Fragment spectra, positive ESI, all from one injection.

{"title": "F1", "selectedIonMz": 440.1913, "masses": [157.1013, 215.1076, 255.1390, 257.1176, 271.1333, 281.1541, 285.1489, 299.1285, 299.1646, 313.1438, 313.1808, 317.1389, 323.1647, 327.1225, 327.1595, 331.1545, 341.1386, 341.1755, 345.1332, 345.1707, 355.1550, 359.1490, 359.1865, 363.1418, 369.1702, 373.1280, 373.1663, 377.1597, 377.1978, 387.1422, 387.1809, 391.1341, 405.1535, 405.1922, 423.1572, 423.2065], "heights": [21, 21, 21, 21, 24, 23, 25, 25, 28, 35, 26, 21, 22, 24, 32, 28, 24, 48, 40, 42, 21, 52, 56, 22, 34, 26, 24, 50, 28, 37, 71, 30, 86, 100, 62, 37], "annotation": ["C12H13+", "C14H15O2+", "C17H19O2+ (loss of C4H11NO7)", "C16H17O3+ (loss of C5H13NO6)", "C17H19O3+ (loss of C4H11NO6)", "C19H21O2+ (loss of C2H9NO7)", "C18H21O3+ (loss of C3H9NO6)", "C18H19O4+ (loss of C3H11NO5)", "C19H23O3+ (loss of C2H7NO6)", "C19H21O4+ (loss of C2H9NO5)", "C20H25O3+ (loss of CH5NO6)", "C18H21O5+ (loss of C3H9NO4)", "", "C19H19O5+ (loss of C2H11NO4)", "C20H23O4+ (loss of CH7NO5)", "C19H23O5+ (loss of C2H7NO4)", "C20H21O5+ (loss of CH9NO4)", "", "C19H21O6+ (loss of C2H9NO3)", "C20H25O5+ (loss of CH5NO4)", "", "C20H23O6+ (loss of CH7NO3)", "", "", "", "C20H21O7+ (loss of CH9NO2)", "", "C20H25O7+ (loss of CH5NO2)", "", "", "", "", "", "", "", ""]}
Result: Likely formula C21H26O9 ([M+NH4]+, ion C21H30NO9+). Eluted at 6.4 min.

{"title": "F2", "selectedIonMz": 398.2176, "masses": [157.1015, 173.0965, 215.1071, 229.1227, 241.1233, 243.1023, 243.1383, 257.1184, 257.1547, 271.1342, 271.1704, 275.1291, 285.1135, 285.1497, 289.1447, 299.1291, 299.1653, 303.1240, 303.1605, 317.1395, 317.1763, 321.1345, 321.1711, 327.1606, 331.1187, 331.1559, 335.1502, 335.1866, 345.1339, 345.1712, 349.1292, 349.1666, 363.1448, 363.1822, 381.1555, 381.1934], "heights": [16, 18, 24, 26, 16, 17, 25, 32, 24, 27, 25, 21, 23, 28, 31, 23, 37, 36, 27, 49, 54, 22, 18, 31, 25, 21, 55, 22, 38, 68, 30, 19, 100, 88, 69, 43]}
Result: Likely formula C20H28O7 ([M+NH4]+, ion C20H32NO7+). Eluted at 6.4 min.

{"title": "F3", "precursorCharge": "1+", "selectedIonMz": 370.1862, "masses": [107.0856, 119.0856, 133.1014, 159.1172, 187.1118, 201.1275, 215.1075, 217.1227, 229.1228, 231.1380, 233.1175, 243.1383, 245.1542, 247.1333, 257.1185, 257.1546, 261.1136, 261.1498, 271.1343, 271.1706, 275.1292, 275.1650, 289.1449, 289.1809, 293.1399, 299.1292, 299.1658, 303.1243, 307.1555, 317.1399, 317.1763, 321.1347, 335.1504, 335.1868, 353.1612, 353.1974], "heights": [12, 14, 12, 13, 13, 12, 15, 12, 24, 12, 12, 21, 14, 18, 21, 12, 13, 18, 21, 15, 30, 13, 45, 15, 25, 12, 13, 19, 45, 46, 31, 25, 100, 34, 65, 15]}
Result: Likely formula C18H24O7 ([M+NH4]+, ion C18H28NO7+). Eluted at 6.4 min.

{"title": "F4", "precursorCharge": "1+", "selectedIonMz": 468.2230, "masses": [95.0857, 107.0858, 109.0649, 119.0857, 123.0805, 145.1013, 161.0963, 255.1389, 267.1392, 281.1541, 309.1489, 313.1440, 327.1598, 341.1385, 341.1758, 355.1549, 359.1514, 369.1699, 373.1241, 373.1670, 383.1482, 387.1428, 387.1809, 391.1798, 397.1587, 397.2095, 401.1619, 405.1538, 405.1997, 415.1722, 415.2155, 419.1772, 433.1410, 433.1884, 451.1511, 451.2045], "heights": [25, 22, 24, 21, 23, 21, 26, 22, 22, 20, 23, 23, 27, 21, 25, 39, 20, 46, 20, 36, 24, 26, 54, 25, 22, 21, 23, 26, 31, 61, 24, 22, 21, 100, 20, 55], "annotation": ["C7H11+", "C8H11+", "C7H9O+", "C9H11+", "C8H11O+", "C11H13+", "C11H13O+", "C17H19O2+", "", "", "C20H21O3+ (loss of C3H13NO6)", "", "C20H23O4+ (loss of C3H11NO5)", "C20H21O5+ (loss of C3H13NO4)", "C21H25O4+ (loss of C2H9NO5)", "C21H23O5+ (loss of C2H11NO4)", "", "C22H25O5+ (loss of CH9NO4)", "", "", "C22H23O6+ (loss of CH11NO3)", "", "C22H27O6+ (loss of CH7NO3)", "", "", "C20H31NO7+•", "", "C21H25O8+ (loss of C2H9NO)", "C18H31NO9+•", "", "", "", "", "", "", ""]}
Result: The ion is C23H34NO9+. Eluted at 6.4 min.

{"title": "F5", "selectedIonMz": 454.2072, "masses": [83.0494, 109.0649, 119.0857, 157.1014, 161.0963, 215.1071, 253.1237, 257.1181, 267.1387, 271.1336, 295.1338, 299.1283, 313.1439, 327.1230, 327.1599, 331.1548, 341.1392, 341.1761, 345.1336, 345.1709, 355.1544, 355.1918, 359.1494, 373.1648, 373.2030, 377.1598, 383.1479, 383.1870, 387.1426, 391.1750, 401.1592, 401.1980, 405.1546, 419.1656, 419.2131, 437.1810], "heights": [19, 20, 23, 20, 20, 19, 22, 19, 23, 23, 24, 21, 31, 21, 25, 20, 40, 21, 20, 20, 33, 34, 42, 58, 31, 28, 20, 25, 28, 47, 56, 47, 34, 100, 33, 62], "annotation": ["C5H7O+", "C7H9O+", "C9H11+", "C12H13+", "C11H13O+", "C14H15O2+", "", "C16H17O3+ (loss of C6H15NO6)", "", "C17H19O3+ (loss of C5H13NO6)", "C19H19O3+ (loss of C3H13NO6)", "", "C19H21O4+ (loss of C3H11NO5)", "C19H19O5+ (loss of C3H13NO4)", "C20H23O4+ (loss of C2H9NO5)", "C19H23O5+ (loss of C3H9NO4)", "C20H21O5+ (loss of C2H11NO4)", "C21H25O4+ (loss of CH7NO5)", "C19H21O6+ (loss of C3H11NO3)", "C20H25O5+ (loss of C2H7NO4)", "C21H23O5+ (loss of CH9NO4)", "", "C20H23O6+ (loss of C2H9NO3)", "C21H25O6+ (loss of CH7NO3)", "", "C20H25O7+ (loss of C2H7NO2)", "", "", "", "C21H27O7+ (loss of CH5NO2)", "C22H25O7+ (loss of 2 H2O + NH3)", "", "C21H25O8+ (loss of CH7NO)", "", "", "C22H29O9+ (loss of NH3)"]}
Result: Likely formula C22H28O9 ([M+NH4]+, ion C22H32NO9+). Eluted at 6.5 min.

{"title": "F6", "precursorCharge": "1+", "selectedIonMz": 484.2179, "masses": [95.0493, 95.0858, 107.0857, 109.0649, 123.0808, 133.1012, 135.0804, 145.1013, 151.0757, 203.1062, 283.1335, 297.1495, 311.1281, 325.1437, 329.1385, 339.1597, 343.1548, 357.1706, 361.1653, 367.1916, 371.1473, 371.1918, 385.1608, 385.2078, 389.1595, 403.1731, 403.2151, 407.1700, 413.2002, 417.1498, 421.1873, 431.1606, 431.2216, 435.1669, 449.1764, 467.1917], "heights": [22, 22, 27, 27, 26, 23, 26, 23, 22, 22, 25, 23, 22, 32, 30, 25, 36, 33, 23, 22, 39, 25, 34, 31, 40, 58, 22, 25, 27, 36, 28, 57, 36, 40, 100, 38], "annotation": ["C6H7O+", "C7H11+", "C8H11+", "C7H9O+", "C8H11O+", "C10H13+", "C9H11O+", "C11H13+", "C9H11O2+", "C13H15O2+", "", "", "", "C20H21O4+ (loss of C3H13NO6)", "", "C21H23O4+ (loss of C2H11NO6)", "C20H23O5+ (loss of C3H11NO5)", "C21H25O5+ (loss of C2H9NO5)", "C20H25O6+ (loss of C3H9NO4)", "", "", "", "", "", "C21H25O7+ (loss of C2H9NO3)", "", "", "C21H27O8+ (loss of C2H7NO2)", "", "", "C22H29O8+ (loss of CH5NO2)", "", "", "", "", "C23H31O10+ (loss of NH3)"]}
Result: Likely formula C23H30O10 ([M+NH4]+, ion C23H34NO10+). A better scan would help confirm this. Eluted at 6.5 min.

{"title": "F7", "selectedIonMz": 440.1914, "masses": [133.1013, 157.1013, 161.0962, 225.1290, 229.1225, 241.1227, 271.1331, 285.1130, 285.1489, 299.1282, 299.1644, 313.1433, 313.1803, 317.1386, 327.1227, 327.1596, 331.1544, 341.1381, 341.1753, 345.1332, 345.1706, 359.1486, 359.1861, 363.1422, 369.1697, 373.1276, 373.1661, 377.1591, 377.1978, 387.1419, 387.1807, 391.1332, 405.1536, 405.1920, 423.1552, 423.2054], "heights": [27, 25, 26, 25, 26, 27, 28, 25, 29, 33, 30, 35, 29, 30, 37, 40, 32, 29, 55, 43, 42, 53, 76, 36, 39, 27, 29, 56, 37, 36, 95, 35, 100, 98, 71, 50], "annotation": ["C10H13+", "C12H13+", "C11H13O+", "", "C15H17O2+", "C16H17O2+ (loss of C5H13NO7)", "C17H19O3+ (loss of C4H11NO6)", "", "C18H21O3+ (loss of C3H9NO6)", "C18H19O4+ (loss of C3H11NO5)", "C19H23O3+ (loss of C2H7NO6)", "C19H21O4+ (loss of C2H9NO5)", "C20H25O3+ (loss of CH5NO6)", "C18H21O5+ (loss of C3H9NO4)", "C19H19O5+ (loss of C2H11NO4)", "C20H23O4+ (loss of CH7NO5)", "C19H23O5+ (loss of C2H7NO4)", "C20H21O5+ (loss of CH9NO4)", "", "C19H21O6+ (loss of C2H9NO3)", "C20H25O5+ (loss of CH5NO4)", "C20H23O6+ (loss of CH7NO3)", "", "", "", "C20H21O7+ (loss of CH9NO2)", "", "C20H25O7+ (loss of CH5NO2)", "", "", "", "", "", "", "", ""]}
Result: Likely formula C21H26O9 ([M+NH4]+, ion C21H30NO9+). Eluted at 6.5 min.

{"title": "F8", "precursorCharge": "1+", "selectedIonMz": 498.2339, "masses": [93.0699, 95.0858, 107.0856, 109.0650, 119.0858, 121.0649, 123.0806, 135.0806, 145.1012, 147.0807, 149.0966, 161.0968, 163.0757, 165.0913, 171.1168, 173.0963, 177.0916, 187.1116, 191.1070, 199.1125, 215.1073, 283.1329, 297.1488, 343.1546, 357.1704, 385.1649, 399.1767, 403.1786, 417.1940, 427.1660, 431.1729, 435.2121, 445.1834, 449.1880, 463.2000, 481.2175], "heights": [38, 41, 41, 47, 37, 35, 46, 42, 33, 36, 40, 39, 35, 33, 35, 36, 33, 39, 33, 34, 33, 33, 36, 33, 39, 43, 60, 42, 75, 39, 40, 33, 81, 36, 100, 47], "annotation": ["C7H9+", "C7H11+", "C8H11+", "C7H9O+", "C9H11+", "C8H9O+", "C8H11O+", "C9H11O+", "C11H13+", "C10H11O+", "C10H13O+", "C11H13O+", "C10H11O2+", "C10H13O2+", "C13H15+", "C12H13O+", "C11H13O2+", "C13H15O+", "C12H15O2+", "C14H15O+", "C14H15O2+", "", "", "", "C21H25O5+ (loss of C3H11NO5)", "C22H25O6+ (loss of C2H11NO4)", "", "", "", "", "", "", "", "", "", ""]}
Result: Likely formula C24H32O10 ([M+NH4]+, ion C24H36NO10+). Eluted at 6.5 min.

{"title": "F9", "precursorCharge": "1+", "selectedIonMz": 426.2125, "masses": [119.0856, 133.1013, 145.1013, 173.0965, 215.1069, 243.1383, 257.1538, 267.1381, 271.1331, 285.1489, 299.1281, 299.1645, 303.1593, 313.1438, 317.1386, 317.1756, 327.1595, 331.1173, 331.1548, 345.1329, 345.1702, 349.1280, 349.1655, 355.1543, 355.1918, 359.1495, 363.1432, 363.1810, 373.1649, 373.2026, 377.1602, 391.1364, 391.1756, 408.2312, 409.1466, 409.1866], "heights": [14, 12, 13, 12, 12, 15, 13, 14, 14, 21, 14, 23, 15, 26, 16, 17, 27, 12, 27, 14, 45, 14, 18, 19, 12, 20, 16, 29, 47, 13, 23, 21, 83, 100, 18, 41], "annotation": ["C9H11+", "C10H13+", "C11H13+", "C12H13O+", "C14H15O2+", "C16H19O2+ (loss of C5H13NO6)", "C17H21O2+ (loss of C4H11NO6)", "C18H19O2+ (loss of C3H13NO6)", "", "C18H21O3+ (loss of C3H11NO5)", "C18H19O4+ (loss of C3H13NO4)", "C19H23O3+ (loss of C2H9NO5)", "C18H23O4+ (loss of C3H9NO4)", "C19H21O4+ (loss of C2H11NO4)", "C18H21O5+ (loss of C3H11NO3)", "C19H25O4+ (loss of C2H7NO4)", "C20H23O4+ (loss of CH9NO4)", "C18H19O6+ (loss of C3H13NO2)", "C19H23O5+ (loss of C2H9NO3)", "C19H21O6+ (loss of C2H11NO2)", "C20H25O5+ (loss of CH7NO3)", "C18H21O7+ (loss of C3H11NO)", "C19H25O6+ (loss of C2H7NO2)", "C21H23O5+ (loss of H9NO3)", "", "C20H23O6+ (loss of CH9NO2)", "C19H23O7+ (loss of C2H9NO)", "C20H27O6+ (loss of CH5NO2)", "C21H25O6+ (loss of 2 H2O + NH3)", "", "C20H25O7+ (loss of CH7NO)", "", "C21H27O7+ (loss of H2O + NH3)", "", "", "C21H29O8+ (loss of NH3)"]}
Result: Likely formula C21H28O8 ([M+NH4]+, ion C21H32NO8+). Eluted at 6.5 min.

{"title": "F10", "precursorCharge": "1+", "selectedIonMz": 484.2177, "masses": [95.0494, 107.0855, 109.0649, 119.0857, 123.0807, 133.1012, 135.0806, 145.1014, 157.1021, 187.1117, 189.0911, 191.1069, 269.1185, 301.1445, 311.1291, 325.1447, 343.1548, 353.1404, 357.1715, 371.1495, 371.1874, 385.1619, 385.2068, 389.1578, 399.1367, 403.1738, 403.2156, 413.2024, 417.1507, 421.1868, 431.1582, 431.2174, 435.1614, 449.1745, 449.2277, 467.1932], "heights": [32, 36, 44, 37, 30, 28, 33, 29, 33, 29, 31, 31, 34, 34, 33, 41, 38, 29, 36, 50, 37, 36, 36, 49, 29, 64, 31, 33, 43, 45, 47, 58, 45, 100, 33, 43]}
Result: Likely formula C23H30O10 ([M+NH4]+, ion C23H34NO10+). Eluted at 6.6 min.

{"title": "F11", "precursorCharge": "1+", "selectedIonMz": 472.2184, "masses": [95.0493, 107.0855, 109.0649, 119.0855, 123.0806, 133.1013, 135.0808, 161.0964, 177.0913, 181.0860, 271.1335, 285.1128, 299.1281, 313.1434, 317.1387, 327.1227, 331.1543, 341.1429, 341.1691, 345.1337, 345.1701, 359.1492, 363.1426, 373.1646, 377.1598, 387.1409, 391.1763, 395.1726, 401.2012, 405.1524, 409.1902, 419.1632, 419.2127, 423.1667, 437.1790, 455.1917], "heights": [34, 45, 39, 43, 38, 41, 37, 35, 35, 33, 34, 35, 50, 49, 40, 40, 49, 36, 33, 39, 37, 65, 37, 49, 71, 38, 70, 38, 38, 69, 41, 90, 37, 64, 100, 50], "annotation": ["C6H7O+", "C8H11+", "C7H9O+", "C9H11+", "C8H11O+", "C10H13+", "C9H11O+", "C11H13O+", "C11H13O2+", "C10H13O3+", "", "", "", "C19H21O4+ (loss of C3H13NO6)", "", "C19H19O5+ (loss of C3H15NO5)", "C19H23O5+ (loss of C3H11NO5)", "", "", "C19H21O6+ (loss of C3H13NO4)", "C20H25O5+ (loss of C2H9NO5)", "C20H23O6+ (loss of C2H11NO4)", "", "C21H25O6+ (loss of CH9NO4)", "C20H25O7+ (loss of C2H9NO3)", "", "C21H27O7+ (loss of CH7NO3)", "", "", "", "", "", "", "C21H27O9+ (loss of CH7NO)", "", "C22H31O10+ (loss of NH3)"]}
Result: The ion is C22H34NO10+. Eluted at 6.6 min.

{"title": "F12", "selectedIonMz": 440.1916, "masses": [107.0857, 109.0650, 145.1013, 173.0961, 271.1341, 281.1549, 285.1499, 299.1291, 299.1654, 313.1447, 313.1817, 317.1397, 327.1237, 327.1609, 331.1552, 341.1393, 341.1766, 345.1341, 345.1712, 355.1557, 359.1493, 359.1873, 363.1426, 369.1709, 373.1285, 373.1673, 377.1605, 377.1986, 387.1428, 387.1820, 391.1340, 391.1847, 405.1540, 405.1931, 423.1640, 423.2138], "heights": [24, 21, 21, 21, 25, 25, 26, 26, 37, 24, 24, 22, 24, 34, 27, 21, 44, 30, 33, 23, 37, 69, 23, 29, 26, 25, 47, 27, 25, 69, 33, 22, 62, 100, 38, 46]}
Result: Likely formula C21H26O9 ([M+NH4]+, ion C21H30NO9+). Eluted at 6.7 min.

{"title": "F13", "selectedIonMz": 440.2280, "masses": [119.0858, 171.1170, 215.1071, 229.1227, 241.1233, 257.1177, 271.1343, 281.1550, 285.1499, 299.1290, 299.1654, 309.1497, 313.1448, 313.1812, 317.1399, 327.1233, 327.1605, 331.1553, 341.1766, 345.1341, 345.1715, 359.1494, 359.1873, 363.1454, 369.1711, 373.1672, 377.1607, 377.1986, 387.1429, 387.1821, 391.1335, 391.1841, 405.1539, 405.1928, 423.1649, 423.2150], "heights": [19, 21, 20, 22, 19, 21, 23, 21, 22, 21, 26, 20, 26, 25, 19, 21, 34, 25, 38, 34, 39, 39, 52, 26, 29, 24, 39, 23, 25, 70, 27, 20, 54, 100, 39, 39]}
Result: Likely formula C22H30O8 ([M+NH4]+, ion C22H34NO8+). Eluted at 6.7 min.

{"title": "F14", "precursorCharge": "1+", "selectedIonMz": 484.2183, "masses": [83.0495, 107.0856, 109.0648, 119.0858, 123.0805, 133.1013, 135.0806, 145.1013, 149.0968, 161.0962, 165.0912, 215.1072, 241.1229, 283.1332, 311.1280, 325.1437, 339.1596, 343.1544, 357.1702, 371.1471, 371.1844, 385.1618, 385.2061, 389.1560, 403.1725, 407.1699, 413.1990, 417.1472, 417.1937, 421.1876, 431.1565, 431.2169, 435.1632, 449.1743, 449.2239, 467.1906], "heights": [36, 46, 39, 38, 36, 39, 42, 35, 36, 40, 35, 38, 38, 41, 37, 38, 38, 49, 48, 62, 35, 38, 43, 60, 69, 47, 36, 46, 34, 55, 55, 71, 48, 100, 43, 59], "annotation": ["C5H7O+", "C8H11+", "C7H9O+", "C9H11+", "C8H11O+", "C10H13+", "C9H11O+", "C11H13+", "C10H13O+", "C11H13O+", "C10H13O2+", "C14H15O2+", "C16H17O2+", "", "", "C20H21O4+ (loss of C3H13NO6)", "C21H23O4+ (loss of C2H11NO6)", "C20H23O5+ (loss of C3H11NO5)", "C21H25O5+ (loss of C2H9NO5)", "", "", "", "", "", "", "C21H27O8+ (loss of C2H7NO2)", "", "", "", "", "", "", "", "", "", "C23H31O10+ (loss of NH3)"]}
Result: Likely formula C23H30O10 ([M+NH4]+, ion C23H34NO10+). Eluted at 6.7 min.

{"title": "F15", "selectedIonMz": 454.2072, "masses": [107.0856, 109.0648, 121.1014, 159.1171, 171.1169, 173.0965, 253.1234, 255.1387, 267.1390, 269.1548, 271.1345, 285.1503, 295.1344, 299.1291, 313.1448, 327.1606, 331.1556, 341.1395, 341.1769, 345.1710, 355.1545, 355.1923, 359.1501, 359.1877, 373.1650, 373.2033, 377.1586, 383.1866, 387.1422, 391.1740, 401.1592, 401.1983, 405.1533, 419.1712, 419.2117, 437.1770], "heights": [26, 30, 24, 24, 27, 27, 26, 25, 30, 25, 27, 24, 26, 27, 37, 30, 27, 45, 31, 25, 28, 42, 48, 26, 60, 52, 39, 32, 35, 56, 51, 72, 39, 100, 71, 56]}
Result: Likely formula C22H28O9 ([M+NH4]+, ion C22H32NO9+). Eluted at 6.7 min.

{"title": "F16", "precursorCharge": "1+", "selectedIonMz": 456.2231, "masses": [107.0855, 109.0649, 123.0806, 161.0964, 173.0962, 229.1225, 241.1236, 255.1396, 273.1129, 287.1283, 297.1492, 301.1442, 315.1597, 325.1441, 329.1384, 329.1756, 333.1335, 343.1548, 347.1492, 357.1702, 361.1277, 361.1654, 371.1493, 375.1431, 375.1813, 379.1788, 385.1612, 389.1611, 393.1455, 393.1960, 403.1737, 403.2152, 407.1752, 421.1439, 421.1889, 439.2055], "heights": [25, 32, 25, 27, 24, 28, 26, 27, 24, 27, 25, 35, 34, 28, 31, 26, 25, 61, 26, 46, 29, 48, 28, 28, 59, 32, 33, 53, 24, 39, 71, 26, 58, 31, 100, 37], "annotation": ["C8H11+", "C7H9O+", "C8H11O+", "C11H13O+", "C12H13O+", "C15H17O2+", "", "", "", "", "C19H21O3+ (loss of C3H13NO6)", "", "C19H23O4+ (loss of C3H11NO5)", "C20H21O4+ (loss of C2H13NO5)", "C19H21O5+ (loss of C3H13NO4)", "C20H25O4+ (loss of C2H9NO5)", "", "C20H23O5+ (loss of C2H11NO4)", "C19H23O6+ (loss of C3H11NO3)", "C21H25O5+ (loss of CH9NO4)", "C19H21O7+ (loss of C3H13NO2)", "C20H25O6+ (loss of C2H9NO3)", "C21H23O6+ (loss of CH11NO3)", "C20H23O7+ (loss of C2H11NO2)", "C21H27O6+ (loss of CH7NO3)", "", "", "C21H25O7+ (loss of CH9NO2)", "", "", "", "", "", "", "", ""]}
Result: Likely formula C22H30O9 ([M+NH4]+, ion C22H34NO9+). Eluted at 6.7 min.

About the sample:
Source given for the study: environmental samples
Mass spectrometer: Q Exactive
Study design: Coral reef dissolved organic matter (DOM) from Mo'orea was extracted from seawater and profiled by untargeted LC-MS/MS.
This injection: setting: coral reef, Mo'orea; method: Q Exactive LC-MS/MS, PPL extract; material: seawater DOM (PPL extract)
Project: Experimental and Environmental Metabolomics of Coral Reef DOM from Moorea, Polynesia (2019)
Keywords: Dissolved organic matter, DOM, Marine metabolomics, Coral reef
